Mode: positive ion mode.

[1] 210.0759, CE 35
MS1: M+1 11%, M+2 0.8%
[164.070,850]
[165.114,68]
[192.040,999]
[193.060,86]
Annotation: Tentative composition C10H12NO4+. This scan alone may not settle the call. Much of the strong signal is not assigned to this ion. tR 869 s.

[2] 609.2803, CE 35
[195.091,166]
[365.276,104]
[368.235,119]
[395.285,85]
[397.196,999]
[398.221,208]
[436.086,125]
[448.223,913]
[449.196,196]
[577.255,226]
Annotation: Tentatively Reserpine, COC(=O)C1C2CC3c4[nH]c5cc(OC)ccc5c4CCN3CC2CC(OC(=O)c2cc(OC)c(OC)c(OC)c2)C1OC (C33H40N2O9, [M+H]+). This scan alone may not settle the call. tR 869 s.
Assigned peaks: m/z 195.091 C13H11N2+; m/z 577.255 C32H37N2O8+ (CH4O lost)
Possible structures for C33H40N2O9 [M+H]+ (probability): Reserpine, COC(=O)C1C2CC3c4[nH]c5cc(OC)ccc5c4CCN3CC2CC(OC(=O)c2cc(OC)c(OC)c(OC)c2)C1OC, p=0.52; Methoserpidine, COC(=O)C1C2CC3c4[nH]c5ccc(OC)cc5c4CCN3CC2CC(OC(=O)c2cc(OC)c(OC)c(OC)c2)C1OC, p=0.03; other, p=0.45

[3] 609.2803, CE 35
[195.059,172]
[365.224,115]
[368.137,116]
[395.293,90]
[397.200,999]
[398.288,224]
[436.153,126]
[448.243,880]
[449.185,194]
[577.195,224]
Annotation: Tentatively Reserpine, COC(=O)C1C2CC3c4[nH]c5cc(OC)ccc5c4CCN3CC2CC(OC(=O)c2cc(OC)c(OC)c(OC)c2)C1OC or a related isomer (C33H40N2O9, [M+H]+). This scan alone may not settle the call. tR 871 s.
Assigned peaks: m/z 398.288 C29H36N+
Possible structures for C33H40N2O9 [M+H]+ (probability): Reserpine, COC(=O)C1C2CC3c4[nH]c5cc(OC)ccc5c4CCN3CC2CC(OC(=O)c2cc(OC)c(OC)c(OC)c2)C1OC, p=0.40; Methoserpidine, COC(=O)C1C2CC3c4[nH]c5ccc(OC)cc5c4CCN3CC2CC(OC(=O)c2cc(OC)c(OC)c(OC)c2)C1OC, p=0.13; other, p=0.47

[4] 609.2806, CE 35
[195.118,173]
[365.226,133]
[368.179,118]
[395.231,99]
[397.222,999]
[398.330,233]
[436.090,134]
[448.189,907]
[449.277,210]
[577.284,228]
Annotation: Tentatively Reserpine, COC(=O)C1C2CC3c4[nH]c5cc(OC)ccc5c4CCN3CC2CC(OC(=O)c2cc(OC)c(OC)c(OC)c2)C1OC (C33H40N2O9, [M+H]+). This scan alone may not settle the call. tR 873 s.
Assigned peaks: m/z 195.118 C15H15+; m/z 448.189 C30H26NO3+
Possible structures for C33H40N2O9 [M+H]+ (probability): Reserpine, COC(=O)C1C2CC3c4[nH]c5cc(OC)ccc5c4CCN3CC2CC(OC(=O)c2cc(OC)c(OC)c(OC)c2)C1OC, p=0.52; Methoserpidine, COC(=O)C1C2CC3c4[nH]c5ccc(OC)cc5c4CCN3CC2CC(OC(=O)c2cc(OC)c(OC)c(OC)c2)C1OC, p=0.16; other, p=0.32

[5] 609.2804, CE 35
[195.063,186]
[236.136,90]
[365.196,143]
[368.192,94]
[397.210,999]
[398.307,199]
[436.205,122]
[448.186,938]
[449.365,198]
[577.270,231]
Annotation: Tentatively Reserpine, COC(=O)C1C2CC3c4[nH]c5cc(OC)ccc5c4CCN3CC2CC(OC(=O)c2cc(OC)c(OC)c(OC)c2)C1OC (C33H40N2O9, [M+H]+). tR 874 s.
Assigned peaks: m/z 195.063 C5H11N2O6+; m/z 365.196 C20H29O6+; m/z 368.192 C15H30NO9+; m/z 397.210 C23H29N2O4+
Possible structures for C33H40N2O9 [M+H]+ (probability): Reserpine, COC(=O)C1C2CC3c4[nH]c5cc(OC)ccc5c4CCN3CC2CC(OC(=O)c2cc(OC)c(OC)c(OC)c2)C1OC, p=0.56; Methoserpidine, COC(=O)C1C2CC3c4[nH]c5ccc(OC)cc5c4CCN3CC2CC(OC(=O)c2cc(OC)c(OC)c(OC)c2)C1OC, p=0.19; other, p=0.25

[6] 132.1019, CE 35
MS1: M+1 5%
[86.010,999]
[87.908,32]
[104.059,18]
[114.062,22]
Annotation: Tentative composition C6H14NO2+. Much of the strong signal is not assigned to this ion. tR 875 s.

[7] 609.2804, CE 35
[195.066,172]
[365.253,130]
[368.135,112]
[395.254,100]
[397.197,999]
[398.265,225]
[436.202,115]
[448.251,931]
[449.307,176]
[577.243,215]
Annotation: Tentatively Reserpine, COC(=O)C1C2CC3c4[nH]c5cc(OC)ccc5c4CCN3CC2CC(OC(=O)c2cc(OC)c(OC)c(OC)c2)C1OC (C33H40N2O9, [M+H]+). tR 876 s.
Assigned peaks: m/z 195.066 C10H11O4+; m/z 368.135 C17H22NO8+; m/z 395.254 C21H35N2O5+; m/z 449.307 C30H41O3+
Possible structures for C33H40N2O9 [M+H]+ (probability): Reserpine, COC(=O)C1C2CC3c4[nH]c5cc(OC)ccc5c4CCN3CC2CC(OC(=O)c2cc(OC)c(OC)c(OC)c2)C1OC, p=0.56; other, p=0.44

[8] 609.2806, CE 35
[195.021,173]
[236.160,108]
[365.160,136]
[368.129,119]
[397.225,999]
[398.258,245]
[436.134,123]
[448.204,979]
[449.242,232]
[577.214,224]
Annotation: Tentatively Reserpine, COC(=O)C1C2CC3c4[nH]c5cc(OC)ccc5c4CCN3CC2CC(OC(=O)c2cc(OC)c(OC)c(OC)c2)C1OC (C33H40N2O9, [M+H]+). This scan alone may not settle the call. tR 878 s.
Assigned peaks: m/z 365.160 C19H25O7+; m/z 449.242 C27H33N2O4+
Possible structures for C33H40N2O9 [M+H]+ (probability): Reserpine, COC(=O)C1C2CC3c4[nH]c5cc(OC)ccc5c4CCN3CC2CC(OC(=O)c2cc(OC)c(OC)c(OC)c2)C1OC, p=0.52; Methoserpidine, COC(=O)C1C2CC3c4[nH]c5ccc(OC)cc5c4CCN3CC2CC(OC(=O)c2cc(OC)c(OC)c(OC)c2)C1OC, p=0.16; other, p=0.32

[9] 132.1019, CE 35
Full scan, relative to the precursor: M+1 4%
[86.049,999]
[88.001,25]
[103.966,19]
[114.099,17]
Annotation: Tentative composition C6H14NO2+. Much of the strong signal is not assigned to this ion. tR 878 s.

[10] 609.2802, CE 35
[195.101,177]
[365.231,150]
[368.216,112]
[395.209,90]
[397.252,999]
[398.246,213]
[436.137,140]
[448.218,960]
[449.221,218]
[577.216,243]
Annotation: Tentatively Reserpine, COC(=O)C1C2CC3c4[nH]c5cc(OC)ccc5c4CCN3CC2CC(OC(=O)c2cc(OC)c(OC)c(OC)c2)C1OC (C33H40N2O9, [M+H]+). This scan alone may not settle the call. tR 879 s.
Assigned peaks: m/z 195.101 C11H15O3+; m/z 398.246 C28H32NO+; m/z 436.137 C24H22NO7+
Possible structures for C33H40N2O9 [M+H]+ (probability): Reserpine, COC(=O)C1C2CC3c4[nH]c5cc(OC)ccc5c4CCN3CC2CC(OC(=O)c2cc(OC)c(OC)c(OC)c2)C1OC, p=0.53; Methoserpidine, COC(=O)C1C2CC3c4[nH]c5ccc(OC)cc5c4CCN3CC2CC(OC(=O)c2cc(OC)c(OC)c(OC)c2)C1OC, p=0.03; other, p=0.44

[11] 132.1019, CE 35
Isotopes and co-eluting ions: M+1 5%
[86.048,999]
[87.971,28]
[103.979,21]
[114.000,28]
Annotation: Tentative composition C6H14NO2+. Much of the strong signal is not assigned to this ion. tR 880 s.

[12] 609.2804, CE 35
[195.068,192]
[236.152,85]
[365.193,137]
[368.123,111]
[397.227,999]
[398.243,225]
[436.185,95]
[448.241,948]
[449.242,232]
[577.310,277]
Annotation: Tentative composition C33H41N2O9+. tR 881 s.
Assigned peaks: m/z 397.227 C27H29N2O+
Possible structures for C33H40N2O9 [M+H]+ (probability): Methoserpidine, COC(=O)C1C2CC3c4[nH]c5ccc(OC)cc5c4CCN3CC2CC(OC(=O)c2cc(OC)c(OC)c(OC)c2)C1OC, p=0.23; Reserpine, COC(=O)C1C2CC3c4[nH]c5cc(OC)ccc5c4CCN3CC2CC(OC(=O)c2cc(OC)c(OC)c(OC)c2)C1OC, p=0.04; other, p=0.73

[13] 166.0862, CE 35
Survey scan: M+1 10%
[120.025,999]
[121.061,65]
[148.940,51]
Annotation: Tentative composition C9H12NO2+. This scan alone may not settle the call. Much of the strong signal is not assigned to this ion. tR 883 s.

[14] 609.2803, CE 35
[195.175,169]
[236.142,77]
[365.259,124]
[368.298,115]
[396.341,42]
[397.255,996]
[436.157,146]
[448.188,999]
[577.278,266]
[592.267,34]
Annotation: Tentatively Reserpine, COC(=O)C1C2CC3c4[nH]c5cc(OC)ccc5c4CCN3CC2CC(OC(=O)c2cc(OC)c(OC)c(OC)c2)C1OC (C33H40N2O9, [M+H]+). This scan alone may not settle the call. tR 883 s.
Assigned peaks: m/z 195.175 C13H23O+; m/z 236.142 C17H18N+; m/z 365.259 C24H33N2O+; m/z 436.157 C21H26NO9+
Possible structures for C33H40N2O9 [M+H]+ (probability): Reserpine, COC(=O)C1C2CC3c4[nH]c5cc(OC)ccc5c4CCN3CC2CC(OC(=O)c2cc(OC)c(OC)c(OC)c2)C1OC, p=0.51; Methoserpidine, COC(=O)C1C2CC3c4[nH]c5ccc(OC)cc5c4CCN3CC2CC(OC(=O)c2cc(OC)c(OC)c(OC)c2)C1OC, p=0.13; other, p=0.36

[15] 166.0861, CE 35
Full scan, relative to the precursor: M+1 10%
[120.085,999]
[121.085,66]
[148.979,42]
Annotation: Tentative composition C9H12NO2+. tR 884 s.

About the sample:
Source given for the study: Cucurbita maxima
Instrument: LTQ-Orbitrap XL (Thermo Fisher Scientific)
Sample metadata: isolate: KDRI2022_SE67_CM0001; organism: Cucurbita maxima; treatment: boiled; tissue: fruit
Data set: LC-MS analysis of boiled squash
Accession: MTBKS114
